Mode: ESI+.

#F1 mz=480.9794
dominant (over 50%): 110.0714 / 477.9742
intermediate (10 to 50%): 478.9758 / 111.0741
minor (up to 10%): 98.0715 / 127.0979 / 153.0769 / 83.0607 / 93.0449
Small ions: 110.0714 C5H8N3+, 98.0715 C4H8N3+. It comes off at 6.3 min.

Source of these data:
Sample origin: Verongula (sponge)
Preparation in this study: Freeze-dried sponge tissue extracted in dichloromethane-methanol 1:1, resuspended in methanol; C18 reversed-phase UPLC, Bruker ImpactII Qq-TOF, positive ESI, data-dependent MS/MS.
Sample: material: frozen sponge tissue; method: C18 reversed phase, positive ESI, Bruker ImpactII Qq-TOF; extract: dichloromethane-methanol (1:1); setting: Florida Keys
Dataset: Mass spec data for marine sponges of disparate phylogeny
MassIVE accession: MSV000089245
